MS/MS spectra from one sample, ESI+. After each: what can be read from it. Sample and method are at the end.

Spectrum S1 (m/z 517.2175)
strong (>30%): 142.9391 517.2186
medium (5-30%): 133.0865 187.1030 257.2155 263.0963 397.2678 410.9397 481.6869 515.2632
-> Low-mass fragments fit 133.0865 C6H13O3+. Retention time: 4.4 min.

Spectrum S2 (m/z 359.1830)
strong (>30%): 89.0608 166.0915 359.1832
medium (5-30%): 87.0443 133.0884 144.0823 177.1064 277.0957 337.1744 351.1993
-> Low-mass fragments fit 87.0443 C4H7O2+. Retention time: 3.1 min.

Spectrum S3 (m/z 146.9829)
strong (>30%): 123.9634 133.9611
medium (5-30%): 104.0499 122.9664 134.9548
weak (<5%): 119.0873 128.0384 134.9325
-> Reads as inorganic or metal-containing ion. Estimated probability 0.80. Retention time: 8.6 min.

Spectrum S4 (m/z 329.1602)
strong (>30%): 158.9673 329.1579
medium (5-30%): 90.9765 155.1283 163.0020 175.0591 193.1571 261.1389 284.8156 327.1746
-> Low-mass fragments fit 155.1283 C7H15N4+. Retention time: 10.2 min.

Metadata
Species: Homo sapiens
Mass spectrometer: maXis
Preparation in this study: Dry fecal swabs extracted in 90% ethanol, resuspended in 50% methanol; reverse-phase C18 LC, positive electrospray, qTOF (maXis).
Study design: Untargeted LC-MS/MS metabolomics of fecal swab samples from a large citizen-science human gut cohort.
Clinical group: unhealthy (not otherwise specified)
Extract: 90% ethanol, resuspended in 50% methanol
Material: feces
Data set: AmericanGut3K dataset
